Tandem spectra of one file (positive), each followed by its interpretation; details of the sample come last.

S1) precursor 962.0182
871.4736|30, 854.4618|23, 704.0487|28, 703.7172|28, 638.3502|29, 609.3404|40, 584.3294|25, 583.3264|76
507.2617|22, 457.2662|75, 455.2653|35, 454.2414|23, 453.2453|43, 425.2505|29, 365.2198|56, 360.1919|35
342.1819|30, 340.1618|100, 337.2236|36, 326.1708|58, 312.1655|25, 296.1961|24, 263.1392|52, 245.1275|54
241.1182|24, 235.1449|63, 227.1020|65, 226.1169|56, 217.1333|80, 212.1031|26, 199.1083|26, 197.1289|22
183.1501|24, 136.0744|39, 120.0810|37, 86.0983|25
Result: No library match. Formula: undetermined. Retention 5.0 min.

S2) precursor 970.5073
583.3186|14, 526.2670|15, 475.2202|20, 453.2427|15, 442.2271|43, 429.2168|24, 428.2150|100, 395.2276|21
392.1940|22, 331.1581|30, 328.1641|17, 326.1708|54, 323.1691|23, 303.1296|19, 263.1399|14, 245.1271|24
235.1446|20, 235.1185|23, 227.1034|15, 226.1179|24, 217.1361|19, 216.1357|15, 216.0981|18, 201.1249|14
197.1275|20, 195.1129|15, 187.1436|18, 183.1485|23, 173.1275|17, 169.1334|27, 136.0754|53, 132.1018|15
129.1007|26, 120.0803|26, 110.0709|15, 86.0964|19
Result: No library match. Formula: undetermined. Low-mass fragments fit 169.1334 C9H17N2O+, 132.1018 C6H14NO2+, 86.0964 C5H12N+. Retention 5.0 min.

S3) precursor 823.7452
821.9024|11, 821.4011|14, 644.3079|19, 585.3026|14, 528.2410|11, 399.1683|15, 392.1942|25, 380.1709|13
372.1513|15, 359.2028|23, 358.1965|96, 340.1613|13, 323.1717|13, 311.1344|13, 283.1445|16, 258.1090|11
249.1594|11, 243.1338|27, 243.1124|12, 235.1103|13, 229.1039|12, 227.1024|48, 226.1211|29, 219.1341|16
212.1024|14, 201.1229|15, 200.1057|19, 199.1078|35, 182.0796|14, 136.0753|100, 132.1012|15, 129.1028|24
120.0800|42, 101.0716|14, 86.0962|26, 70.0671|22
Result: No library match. Formula: undetermined. Low-mass fragments fit 101.0716 C4H9N2O+, 86.0962 C5H12N+. Retention 4.2 min.

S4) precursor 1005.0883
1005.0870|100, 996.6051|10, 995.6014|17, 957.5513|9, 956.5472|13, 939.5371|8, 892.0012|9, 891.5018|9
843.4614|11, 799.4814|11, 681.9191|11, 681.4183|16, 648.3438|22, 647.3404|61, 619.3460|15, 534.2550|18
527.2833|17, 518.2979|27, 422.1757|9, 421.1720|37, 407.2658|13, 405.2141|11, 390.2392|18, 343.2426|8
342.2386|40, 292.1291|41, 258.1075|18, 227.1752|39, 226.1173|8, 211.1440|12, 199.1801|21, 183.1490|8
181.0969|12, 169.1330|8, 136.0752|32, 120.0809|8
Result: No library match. Formula: undetermined. Retention 4.5 min.

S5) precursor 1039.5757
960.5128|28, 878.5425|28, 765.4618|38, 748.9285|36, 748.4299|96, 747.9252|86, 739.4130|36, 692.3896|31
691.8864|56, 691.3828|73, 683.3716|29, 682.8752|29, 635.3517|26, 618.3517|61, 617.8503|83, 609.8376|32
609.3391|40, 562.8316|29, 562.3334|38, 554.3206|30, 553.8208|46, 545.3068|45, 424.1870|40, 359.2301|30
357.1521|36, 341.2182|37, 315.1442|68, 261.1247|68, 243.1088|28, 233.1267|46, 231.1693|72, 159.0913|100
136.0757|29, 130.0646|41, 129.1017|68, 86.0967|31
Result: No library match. Formula: undetermined. Low-mass fragments fit 159.0913 C10H11N2+, 136.0757 C8H10NO+, 130.0646 C9H8N+, 86.0967 C5H12N+. Retention 4.3 min.

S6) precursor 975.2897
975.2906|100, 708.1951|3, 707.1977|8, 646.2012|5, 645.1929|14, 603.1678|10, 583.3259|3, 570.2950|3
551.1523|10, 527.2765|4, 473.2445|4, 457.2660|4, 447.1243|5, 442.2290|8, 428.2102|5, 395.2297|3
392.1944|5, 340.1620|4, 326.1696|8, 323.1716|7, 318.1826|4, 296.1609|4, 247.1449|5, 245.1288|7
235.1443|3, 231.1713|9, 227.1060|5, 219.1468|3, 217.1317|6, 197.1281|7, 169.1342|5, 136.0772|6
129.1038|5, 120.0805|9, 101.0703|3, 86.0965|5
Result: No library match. Formula: undetermined. Low-mass fragments fit 101.0703 C4H9N2O+, 86.0965 C5H12N+. Retention 5.0 min.

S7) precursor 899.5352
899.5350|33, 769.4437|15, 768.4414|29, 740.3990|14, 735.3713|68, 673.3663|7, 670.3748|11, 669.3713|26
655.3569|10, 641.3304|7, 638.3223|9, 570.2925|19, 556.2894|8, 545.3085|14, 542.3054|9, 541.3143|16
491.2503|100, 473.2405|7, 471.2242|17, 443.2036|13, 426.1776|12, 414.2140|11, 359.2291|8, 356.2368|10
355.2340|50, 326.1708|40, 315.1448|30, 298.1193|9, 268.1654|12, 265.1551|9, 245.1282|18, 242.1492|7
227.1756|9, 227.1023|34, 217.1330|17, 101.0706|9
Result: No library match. Formula: undetermined. Low-mass fragments fit 101.0706 C4H9N2O+. Retention 4.1 min.

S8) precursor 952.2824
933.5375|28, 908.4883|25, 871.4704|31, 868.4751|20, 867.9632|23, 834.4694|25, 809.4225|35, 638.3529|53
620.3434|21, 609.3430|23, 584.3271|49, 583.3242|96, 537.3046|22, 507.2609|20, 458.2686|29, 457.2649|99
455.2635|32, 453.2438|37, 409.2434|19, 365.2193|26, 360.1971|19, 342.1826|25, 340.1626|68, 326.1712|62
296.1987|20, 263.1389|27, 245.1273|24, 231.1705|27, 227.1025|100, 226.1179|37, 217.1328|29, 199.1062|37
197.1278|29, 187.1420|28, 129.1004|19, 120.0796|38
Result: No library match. Formula: undetermined. Retention 5.0 min.

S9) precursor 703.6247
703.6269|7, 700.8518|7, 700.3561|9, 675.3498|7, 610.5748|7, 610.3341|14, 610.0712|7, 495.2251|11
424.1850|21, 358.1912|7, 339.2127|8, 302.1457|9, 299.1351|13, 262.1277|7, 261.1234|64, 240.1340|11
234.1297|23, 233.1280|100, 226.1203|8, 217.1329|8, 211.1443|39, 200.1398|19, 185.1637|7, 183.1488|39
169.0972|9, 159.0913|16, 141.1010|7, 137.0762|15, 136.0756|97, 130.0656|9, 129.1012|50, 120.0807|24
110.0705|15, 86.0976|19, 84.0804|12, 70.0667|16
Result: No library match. Formula: undetermined. Low-mass fragments fit 159.0913 C10H11N2+, 136.0756 C8H10NO+, 130.0656 C9H8N+, 110.0705 C5H8N3+, 84.0804 C5H10N+. Retention 4.2 min.

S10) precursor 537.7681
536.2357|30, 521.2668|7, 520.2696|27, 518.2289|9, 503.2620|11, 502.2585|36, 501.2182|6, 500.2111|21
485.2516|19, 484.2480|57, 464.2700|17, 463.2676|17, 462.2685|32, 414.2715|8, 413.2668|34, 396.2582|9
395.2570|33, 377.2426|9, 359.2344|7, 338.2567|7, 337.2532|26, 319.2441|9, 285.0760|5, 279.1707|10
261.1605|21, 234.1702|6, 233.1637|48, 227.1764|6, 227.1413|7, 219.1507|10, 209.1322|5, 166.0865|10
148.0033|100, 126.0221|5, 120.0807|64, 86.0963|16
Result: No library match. Formula: undetermined. Low-mass fragments fit 86.0963 C5H12N+. Retention 4.4 min.

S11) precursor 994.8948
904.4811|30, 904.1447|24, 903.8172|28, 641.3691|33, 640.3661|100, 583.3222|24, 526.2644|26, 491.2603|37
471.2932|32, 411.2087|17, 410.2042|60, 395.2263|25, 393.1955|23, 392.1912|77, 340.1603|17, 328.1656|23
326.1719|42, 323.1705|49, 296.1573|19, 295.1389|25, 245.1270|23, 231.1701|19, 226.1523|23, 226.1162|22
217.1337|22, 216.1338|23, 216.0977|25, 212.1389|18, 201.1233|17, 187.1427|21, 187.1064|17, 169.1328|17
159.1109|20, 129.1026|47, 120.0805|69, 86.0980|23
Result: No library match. Formula: undetermined. Retention 5.1 min.

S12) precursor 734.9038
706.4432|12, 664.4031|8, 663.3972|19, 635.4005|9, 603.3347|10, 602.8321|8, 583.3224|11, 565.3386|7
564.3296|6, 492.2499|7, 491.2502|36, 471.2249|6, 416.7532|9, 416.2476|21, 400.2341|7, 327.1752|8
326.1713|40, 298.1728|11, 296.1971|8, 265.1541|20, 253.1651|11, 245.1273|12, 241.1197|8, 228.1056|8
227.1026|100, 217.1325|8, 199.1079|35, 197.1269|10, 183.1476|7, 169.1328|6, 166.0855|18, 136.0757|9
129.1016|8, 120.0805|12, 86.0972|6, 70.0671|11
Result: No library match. Formula: undetermined. Low-mass fragments fit 136.0757 C8H10NO+, 86.0972 C5H12N+. Retention 4.6 min.

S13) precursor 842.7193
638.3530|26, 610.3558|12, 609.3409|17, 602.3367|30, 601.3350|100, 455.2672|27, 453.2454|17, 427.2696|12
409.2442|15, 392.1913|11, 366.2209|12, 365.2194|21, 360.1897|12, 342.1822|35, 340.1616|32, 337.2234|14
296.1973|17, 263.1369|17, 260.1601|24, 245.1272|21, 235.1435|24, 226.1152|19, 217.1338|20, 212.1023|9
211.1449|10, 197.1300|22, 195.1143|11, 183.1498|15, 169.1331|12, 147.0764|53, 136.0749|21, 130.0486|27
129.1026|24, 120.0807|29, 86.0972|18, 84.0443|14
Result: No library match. Formula: undetermined. Low-mass fragments fit 84.0443 C4H6NO+. Retention 4.8 min.

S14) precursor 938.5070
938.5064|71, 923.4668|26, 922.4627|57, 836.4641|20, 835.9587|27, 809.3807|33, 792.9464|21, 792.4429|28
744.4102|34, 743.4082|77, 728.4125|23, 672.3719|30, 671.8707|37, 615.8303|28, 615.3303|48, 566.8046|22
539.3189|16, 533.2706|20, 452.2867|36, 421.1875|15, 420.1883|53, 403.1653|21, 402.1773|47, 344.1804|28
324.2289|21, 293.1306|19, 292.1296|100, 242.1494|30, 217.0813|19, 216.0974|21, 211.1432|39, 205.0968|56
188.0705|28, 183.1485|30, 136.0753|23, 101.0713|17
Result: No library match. Formula: undetermined. Losses from the precursor: C6H10O4 to 792.4429. Low-mass fragments fit 101.0713 C4H9N2O+. Retention 4.6 min.

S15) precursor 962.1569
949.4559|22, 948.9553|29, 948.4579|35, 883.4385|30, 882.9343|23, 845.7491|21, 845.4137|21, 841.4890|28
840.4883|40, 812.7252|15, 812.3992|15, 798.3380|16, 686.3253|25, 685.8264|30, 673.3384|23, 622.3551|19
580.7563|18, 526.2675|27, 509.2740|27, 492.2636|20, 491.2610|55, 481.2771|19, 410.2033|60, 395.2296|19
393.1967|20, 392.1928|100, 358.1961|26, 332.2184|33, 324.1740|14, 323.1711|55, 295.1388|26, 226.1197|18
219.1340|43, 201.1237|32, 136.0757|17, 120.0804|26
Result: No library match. Formula: undetermined. Low-mass fragments fit 136.0757 C8H10NO+. Retention 4.2 min.

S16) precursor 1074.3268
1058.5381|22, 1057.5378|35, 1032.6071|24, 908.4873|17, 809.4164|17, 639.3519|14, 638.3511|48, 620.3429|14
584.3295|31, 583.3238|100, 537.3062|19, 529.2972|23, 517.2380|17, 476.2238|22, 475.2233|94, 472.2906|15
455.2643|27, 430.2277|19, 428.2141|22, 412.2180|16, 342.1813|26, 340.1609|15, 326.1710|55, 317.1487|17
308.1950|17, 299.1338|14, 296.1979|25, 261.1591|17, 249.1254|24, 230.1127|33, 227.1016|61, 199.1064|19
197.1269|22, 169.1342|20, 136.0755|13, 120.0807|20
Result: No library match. Formula: undetermined. Low-mass fragments fit 136.0755 C8H10NO+. Retention 4.7 min.

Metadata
Source: Mus musculus
Acquired on: impact
Preparation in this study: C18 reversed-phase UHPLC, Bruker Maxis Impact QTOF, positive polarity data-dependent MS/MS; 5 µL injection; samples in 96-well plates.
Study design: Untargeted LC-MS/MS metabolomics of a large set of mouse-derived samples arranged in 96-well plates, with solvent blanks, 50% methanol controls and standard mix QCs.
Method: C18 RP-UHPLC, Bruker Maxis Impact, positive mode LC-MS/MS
Tags: GNPS, Metabolomics, mus musculus
